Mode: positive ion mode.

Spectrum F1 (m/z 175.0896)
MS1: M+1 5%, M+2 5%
62.9907 | 2%;
86.0068 | 2%;
88.0221 | 100% C3H6NS+ (loss of C4H9NO);
95.0167 | 2%;
114.9570 | 5%;
115.9641 | 3%;
116.9731 | 3%;
117.9796 | 4%;
130.0325 | 93% C5H8NOS+ (loss of C2H7N);
131.0356 | 2%;
132.9671 | 2%;
160.0141 | 2%;
161.0092 | 3%;
175.0896 | 13% C7H15N2OS+ precursor
Call: Ion C7H15N2OS+, likely [M+H]+ of C7H14N2OS; structure open. Confidence 0.89. Eluted at 1525 s. Collision energy 30.
Possible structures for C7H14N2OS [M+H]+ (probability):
0.36 N,N-dimethylmorpholine-4-carbothioamide, CN(C)C(=S)N1CCOCC1
0.64 something else

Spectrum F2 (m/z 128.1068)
55.0551 | 53% C4H7+ (loss of C3H7NO);
55.9353 | 44%;
71.0311 | 46%;
82.0656 | 98% C5H8N+ (loss of C2H6O);
83.0861 | 90% C6H11+ (loss of CH3NO);
100.0759 | 100% C5H10NO+ (loss of C2H4);
111.0809 | 44% C7H11O+ (loss of NH3)
Call: Ion C7H14NO+, likely [M+H]+ of C7H13NO; structure open. Confidence 0.87. Eluted at 1525 s. Collision energy 30.
Possible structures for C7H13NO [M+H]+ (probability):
0.25 N-Cyclohexylformamide, O=CNC1CCCCC1
0.04 Cyclohexanecarboxamide, NC(=O)C1CCCCC1
0.71 something else

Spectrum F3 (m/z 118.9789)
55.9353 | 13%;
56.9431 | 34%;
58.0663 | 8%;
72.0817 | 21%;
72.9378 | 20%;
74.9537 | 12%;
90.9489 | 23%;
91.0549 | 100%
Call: Likely inorganic or metal-containing ion. Confidence 0.80. Eluted at 1524 s. Collision energy 30.

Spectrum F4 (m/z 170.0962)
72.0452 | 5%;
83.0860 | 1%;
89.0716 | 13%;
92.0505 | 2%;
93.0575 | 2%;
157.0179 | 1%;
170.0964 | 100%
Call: Ion formula C12H12N+; adduct and structure open. Eluted at 1526 s. Collision energy 30.

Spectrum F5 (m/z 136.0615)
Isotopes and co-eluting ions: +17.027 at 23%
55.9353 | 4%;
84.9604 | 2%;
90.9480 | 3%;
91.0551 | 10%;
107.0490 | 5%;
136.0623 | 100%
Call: Tentative composition C5H6N5+. This scan alone may not settle the call. Eluted at 1525 s. Collision energy 30.

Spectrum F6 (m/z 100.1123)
55.0552 | 100% C4H7+ (loss of C2H7N);
56.0506 | 21% C3H6N+ (loss of C3H8);
58.0294 | 28%;
59.0501 | 12%;
69.0347 | 11%;
71.0498 | 13%;
72.0451 | 39%;
72.9278 | 9%;
82.0296 | 22%;
83.0862 | 97% C6H11+ (loss of NH3);
91.1276 | 9%
Call: Ion formula C6H14N+; adduct and structure open. This scan alone may not settle the call. Confidence 0.98. Eluted at 1525 s. Collision energy 30.
Possible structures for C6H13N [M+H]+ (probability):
0.11 Hexamethyleneimine, C1CCCNCC1
0.05 4-Methylpiperidine, CC1CCNCC1
0.84 something else

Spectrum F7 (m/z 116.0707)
50.9870 | 3%;
56.0502 | 15% C3H6N+ (loss of C2H4O2);
70.0662 | 100% C4H8N+ (loss of CH2O2);
71.0498 | 13% C4H7O+ (loss of CH3NO);
72.0452 | 42% C3H6NO+ (loss of C2H4O);
84.0454 | 43% C4H6NO+ (loss of CH4O);
84.9605 | 24%;
88.0762 | 73% C4H10NO+ (loss of CO);
99.0442 | 7% C5H7O2+ (loss of NH3);
102.9706 | 4%;
116.0709 | 69% C5H10NO2+ precursor
Call: Ion C5H10NO2+, likely [M+H]+ of C5H9NO2; structure open. Confidence 0.77. Eluted at 1525 s. Collision energy 30.

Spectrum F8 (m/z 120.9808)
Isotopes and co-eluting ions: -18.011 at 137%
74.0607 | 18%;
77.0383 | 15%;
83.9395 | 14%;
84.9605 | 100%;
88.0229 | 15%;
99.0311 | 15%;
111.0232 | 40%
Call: Likely inorganic or metal-containing ion. This scan alone may not settle the call. Confidence 0.78. Eluted at 1524 s. Collision energy 30.

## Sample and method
Source: Homo sapiens
MS platform: Agilent 6545 QTOF
Run details: extract: 80% methanol; material: breast cancer cells; genotype: control (empty vector); strain: MDA-MB-231; chromatography: Reversed phase; Agilent InfityLab Poroshell 120 SB-C18 (100 x 2.1mm, 2.7um)
Study: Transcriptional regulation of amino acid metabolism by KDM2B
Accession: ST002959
